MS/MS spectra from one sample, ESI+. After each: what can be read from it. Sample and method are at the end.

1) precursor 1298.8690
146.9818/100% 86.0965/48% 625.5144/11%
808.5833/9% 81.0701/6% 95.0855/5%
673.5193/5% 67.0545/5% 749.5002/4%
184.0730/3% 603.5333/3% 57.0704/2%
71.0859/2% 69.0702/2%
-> Small ions: 95.0855 C7H11+, 86.0965 C5H12N+, 81.0701 C6H9+. tR 6.7 min.

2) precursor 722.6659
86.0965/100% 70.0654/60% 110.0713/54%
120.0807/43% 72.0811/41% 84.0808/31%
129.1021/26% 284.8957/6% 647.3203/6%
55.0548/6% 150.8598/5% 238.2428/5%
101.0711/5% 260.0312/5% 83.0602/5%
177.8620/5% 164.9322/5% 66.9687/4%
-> Small ions: 129.1021 C6H13N2O+, 120.0807 C8H10N+, 110.0713 C5H8N3+, 101.0711 C4H9N2O+, 86.0965 C5H12N+, 84.0808 C5H10N+, 72.0811 C4H10N+, 70.0654 C4H8N+, 55.0548 C4H7+. tR 4.6 min.

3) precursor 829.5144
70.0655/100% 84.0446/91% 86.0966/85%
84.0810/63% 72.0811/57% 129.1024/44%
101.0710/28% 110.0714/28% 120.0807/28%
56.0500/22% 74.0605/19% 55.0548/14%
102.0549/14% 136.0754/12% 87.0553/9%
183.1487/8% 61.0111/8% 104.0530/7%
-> Small ions: 136.0754 C8H10NO+, 129.1024 C6H13N2O+, 120.0807 C8H10N+, 110.0714 C5H8N3+, 102.0549 C4H8NO2+, 101.0710 C4H9N2O+, 87.0553 C3H7N2O+, 86.0966 C5H12N+, 84.0810 C5H10N+, 84.0446 C4H6NO+, 74.0605 C3H8NO+, 72.0811 C4H10N+, 70.0655 C4H8N+, 56.0500 C3H6N+, 55.0548 C4H7+. tR 5.4 min.

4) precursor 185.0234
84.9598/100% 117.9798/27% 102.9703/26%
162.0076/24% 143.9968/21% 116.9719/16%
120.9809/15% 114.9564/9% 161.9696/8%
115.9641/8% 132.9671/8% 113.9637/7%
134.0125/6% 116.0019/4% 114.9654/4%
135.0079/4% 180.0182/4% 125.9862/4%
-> Reads as inorganic or metal-containing ion. tR 5.7 min.

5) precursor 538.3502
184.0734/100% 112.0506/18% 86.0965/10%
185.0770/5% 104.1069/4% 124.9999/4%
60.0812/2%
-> C26H53NO8P+; most likely C26H52NO8P as [M+H]+. No structure assigned. Class: Glycerophospholipids. tR 6.6 min.
Peaks: m/z 86.0965 C5H12N+; m/z 104.1069 C5H14NO+; m/z 124.9999 C2H6O4P+; m/z 184.0734 C5H15NO4P+

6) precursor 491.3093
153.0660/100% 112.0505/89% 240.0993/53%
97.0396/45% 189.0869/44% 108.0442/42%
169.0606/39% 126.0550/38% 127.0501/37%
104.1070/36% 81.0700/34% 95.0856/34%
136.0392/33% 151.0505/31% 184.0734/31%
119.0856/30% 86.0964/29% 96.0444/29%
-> Small ions: 169.0606 C7H9N2O3+, 153.0660 C7H9N2O2+, 127.0501 C5H7N2O2+, 126.0550 C6H8NO2+, 119.0856 C9H11+, 112.0505 C4H6N3O+, 108.0442 C6H6NO+, 104.1070 C5H14NO+, 97.0396 C4H5N2O+, 96.0444 C5H6NO+, 95.0856 C7H11+, 86.0964 C5H12N+, 81.0700 C6H9+. tR 6.8 min.

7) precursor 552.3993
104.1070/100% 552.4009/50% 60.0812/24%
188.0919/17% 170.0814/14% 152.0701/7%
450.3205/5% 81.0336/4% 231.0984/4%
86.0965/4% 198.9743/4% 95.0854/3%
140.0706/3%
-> Ion formula probably C28H59NO7P+. This spectrum alone may not be enough to confirm it. tR 6.2 min.
Peaks: m/z 60.0812 C3H10N+; m/z 81.0336 C5H5O+; m/z 104.1070 C5H14NO+; m/z 152.0701 C8H10NO2+; m/z 170.0814 C8H12NO3+; m/z 188.0919 C8H14NO4+; m/z 552.4009 C28H59NO7P+ precursor

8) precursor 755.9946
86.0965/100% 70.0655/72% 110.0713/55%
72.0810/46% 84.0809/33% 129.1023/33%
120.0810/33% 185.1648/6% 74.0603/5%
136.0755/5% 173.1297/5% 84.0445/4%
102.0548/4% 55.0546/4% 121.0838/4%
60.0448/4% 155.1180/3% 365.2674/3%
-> Small ions: 136.0755 C8H10NO+, 129.1023 C6H13N2O+, 120.0810 C8H10N+, 110.0713 C5H8N3+, 86.0965 C5H12N+, 84.0809 C5H10N+, 74.0603 C3H8NO+, 72.0810 C4H10N+, 70.0655 C4H8N+. tR 4.5 min.

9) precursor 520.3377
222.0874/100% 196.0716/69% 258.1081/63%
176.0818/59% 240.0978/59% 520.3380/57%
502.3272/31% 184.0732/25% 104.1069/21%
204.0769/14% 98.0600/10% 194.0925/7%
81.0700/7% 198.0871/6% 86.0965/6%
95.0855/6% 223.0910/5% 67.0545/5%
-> Ion formula probably C26H51NO7P+. This ion alone may not settle the call. tR 6.6 min.

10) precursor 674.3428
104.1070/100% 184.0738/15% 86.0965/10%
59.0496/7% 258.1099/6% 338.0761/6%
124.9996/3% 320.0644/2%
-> Small ions: 104.1070 C5H14NO+, 86.0965 C5H12N+, 59.0496 C3H7O+. Candidate ion formulas, none certain: C34H54NNaO9P+ (score 0.18, explains 97%). tR 5.8 min.

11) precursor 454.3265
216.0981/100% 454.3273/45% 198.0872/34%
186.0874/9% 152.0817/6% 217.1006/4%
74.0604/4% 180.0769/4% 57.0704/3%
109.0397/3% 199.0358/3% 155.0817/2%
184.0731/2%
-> Candidate ion formulas, none certain: C24H44N3O5+ (score 0.54, explains 96%). If right, neutral C24H43N3O5, [M+H]+. Under C24H44N3O5+: fragment formulas: 216.0981 C8H14N3O4+, 198.0872 C8H12N3O3+, 186.0874 C7H12N3O3+, 152.0817 C7H10N3O+, 74.0604 C3H8NO+. tR 6.8 min.

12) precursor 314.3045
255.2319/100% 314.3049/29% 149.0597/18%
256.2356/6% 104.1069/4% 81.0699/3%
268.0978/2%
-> Tentatively trimethyl(2-tetradecanoyloxyethyl)azanium, CCCCCCCCCCCCCC(=O)OCC[N+](C)(C)C or a related isomer (C19H40NO2, [M]+). Class: Organonitrogen compounds. tR 6.4 min.
Peaks: m/z 255.2319 C16H31O2+; m/z 314.3049 C19H40NO2+ precursor
Possible structures for C19H40NO2 [M]+ (probability): trimethyl(2-tetradecanoyloxyethyl)azanium, CCCCCCCCCCCCCC(=O)OCC[N+](C)(C)C, p=63%; none of these, p=37%

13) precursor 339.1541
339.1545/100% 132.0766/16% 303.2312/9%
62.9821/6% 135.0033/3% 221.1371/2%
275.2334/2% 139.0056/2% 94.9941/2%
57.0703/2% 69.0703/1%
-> Small ions: 69.0703 C5H9+, 57.0703 C4H9+. tR 5.5 min.

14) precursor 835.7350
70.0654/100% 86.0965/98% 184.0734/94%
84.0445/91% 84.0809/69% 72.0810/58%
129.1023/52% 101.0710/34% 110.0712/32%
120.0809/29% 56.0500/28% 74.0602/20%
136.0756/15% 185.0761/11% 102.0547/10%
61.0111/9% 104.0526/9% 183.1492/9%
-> Small ions: 136.0756 C8H10NO+, 129.1023 C6H13N2O+, 120.0809 C8H10N+, 110.0712 C5H8N3+, 102.0547 C4H8NO2+, 101.0710 C4H9N2O+, 86.0965 C5H12N+, 84.0809 C5H10N+, 84.0445 C4H6NO+, 74.0602 C3H8NO+, 72.0810 C4H10N+, 70.0654 C4H8N+, 56.0500 C3H6N+. tR 5.2 min.

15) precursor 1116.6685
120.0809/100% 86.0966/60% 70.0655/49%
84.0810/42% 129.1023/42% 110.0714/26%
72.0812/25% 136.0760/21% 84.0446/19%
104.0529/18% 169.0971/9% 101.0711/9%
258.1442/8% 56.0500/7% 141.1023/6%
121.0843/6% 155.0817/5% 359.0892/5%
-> Small ions: 169.0971 C8H13N2O2+, 155.0817 C7H11N2O2+, 141.1023 C7H13N2O+, 136.0760 C8H10NO+, 129.1023 C6H13N2O+, 120.0809 C8H10N+, 110.0714 C5H8N3+, 101.0711 C4H9N2O+, 86.0966 C5H12N+, 84.0810 C5H10N+, 84.0446 C4H6NO+, 72.0812 C4H10N+, 70.0655 C4H8N+, 56.0500 C3H6N+. tR 4.8 min.

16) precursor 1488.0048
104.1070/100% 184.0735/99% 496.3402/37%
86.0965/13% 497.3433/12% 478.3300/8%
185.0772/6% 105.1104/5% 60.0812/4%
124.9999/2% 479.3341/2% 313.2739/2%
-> Small ions: 104.1070 C5H14NO+, 86.0965 C5H12N+. tR 6.3 min.

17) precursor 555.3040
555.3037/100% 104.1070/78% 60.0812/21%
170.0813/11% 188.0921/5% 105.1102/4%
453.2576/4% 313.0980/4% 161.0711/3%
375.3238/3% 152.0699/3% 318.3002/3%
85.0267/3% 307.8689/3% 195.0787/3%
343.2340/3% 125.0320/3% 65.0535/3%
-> Small ions: 170.0813 C8H12NO3+, 104.1070 C5H14NO+, 60.0812 C3H10N+. tR 6.6 min.

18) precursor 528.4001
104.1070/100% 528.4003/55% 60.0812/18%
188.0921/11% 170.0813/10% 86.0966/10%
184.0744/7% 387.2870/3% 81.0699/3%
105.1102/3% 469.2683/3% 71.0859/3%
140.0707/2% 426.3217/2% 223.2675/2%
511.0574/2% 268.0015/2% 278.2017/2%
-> Small ions: 170.0813 C8H12NO3+, 104.1070 C5H14NO+, 86.0966 C5H12N+, 60.0812 C3H10N+. tR 6.2 min.

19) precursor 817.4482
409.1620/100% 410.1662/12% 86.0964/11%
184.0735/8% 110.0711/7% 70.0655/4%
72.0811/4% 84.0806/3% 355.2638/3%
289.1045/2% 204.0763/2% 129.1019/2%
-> Small ions: 110.0711 C5H8N3+, 86.0964 C5H12N+. tR 5.0 min.

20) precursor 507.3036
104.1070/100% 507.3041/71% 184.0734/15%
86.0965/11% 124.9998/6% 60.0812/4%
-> Small ions: 104.1070 C5H14NO+, 86.0965 C5H12N+. tR 6.5 min.

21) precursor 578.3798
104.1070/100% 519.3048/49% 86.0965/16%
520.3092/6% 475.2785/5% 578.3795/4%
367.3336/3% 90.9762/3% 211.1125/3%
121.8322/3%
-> C27H58NNaO8P+; most likely C27H58NO8P as [M+Na]+. No structure assigned. Class: Glycerophospholipids. tR 6.5 min.
Peaks: m/z 86.0965 C5H12N+; m/z 104.1070 C5H14NO+; m/z 475.2785 C22H45NaO7P+; m/z 519.3048 C24H49NaO8P+; m/z 578.3795 C27H58NNaO8P+ precursor

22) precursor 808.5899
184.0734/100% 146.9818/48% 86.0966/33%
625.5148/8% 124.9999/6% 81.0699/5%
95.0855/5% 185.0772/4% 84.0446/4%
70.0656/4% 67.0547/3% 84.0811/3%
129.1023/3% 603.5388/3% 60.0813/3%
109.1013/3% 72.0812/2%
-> Small ions: 86.0966 C5H12N+, 81.0699 C6H9+. tR 5.6 min.

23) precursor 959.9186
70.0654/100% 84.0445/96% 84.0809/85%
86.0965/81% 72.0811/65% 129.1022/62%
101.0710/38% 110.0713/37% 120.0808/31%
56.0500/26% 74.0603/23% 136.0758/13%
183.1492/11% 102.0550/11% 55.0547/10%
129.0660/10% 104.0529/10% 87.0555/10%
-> Small ions: 136.0758 C8H10NO+, 129.1022 C6H13N2O+, 129.0660 C5H9N2O2+, 120.0808 C8H10N+, 110.0713 C5H8N3+, 102.0550 C4H8NO2+, 101.0710 C4H9N2O+, 87.0555 C3H7N2O+, 86.0965 C5H12N+, 84.0809 C5H10N+, 84.0445 C4H6NO+, 74.0603 C3H8NO+, 72.0811 C4H10N+, 70.0654 C4H8N+, 56.0500 C3H6N+, 55.0547 C4H7+. tR 5.3 min.

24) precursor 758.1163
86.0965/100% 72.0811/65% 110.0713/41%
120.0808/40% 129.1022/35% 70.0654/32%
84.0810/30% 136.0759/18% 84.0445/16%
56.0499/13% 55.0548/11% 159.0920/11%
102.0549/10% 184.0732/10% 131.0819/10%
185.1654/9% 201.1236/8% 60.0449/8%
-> Small ions: 159.0920 C10H11N2+, 136.0759 C8H10NO+, 131.0819 C5H11N2O2+, 129.1022 C6H13N2O+, 120.0808 C8H10N+, 110.0713 C5H8N3+, 102.0549 C4H8NO2+, 86.0965 C5H12N+, 84.0810 C5H10N+, 84.0445 C4H6NO+, 72.0811 C4H10N+, 70.0654 C4H8N+, 60.0449 C2H6NO+, 56.0499 C3H6N+, 55.0548 C4H7+. tR 4.6 min.

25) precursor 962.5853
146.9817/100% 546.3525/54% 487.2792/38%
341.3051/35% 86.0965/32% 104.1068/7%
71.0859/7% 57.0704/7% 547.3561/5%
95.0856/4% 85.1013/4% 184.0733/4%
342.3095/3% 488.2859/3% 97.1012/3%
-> Small ions: 104.1068 C5H14NO+, 86.0965 C5H12N+, 71.0859 C5H11+, 57.0704 C4H9+. tR 6.8 min.
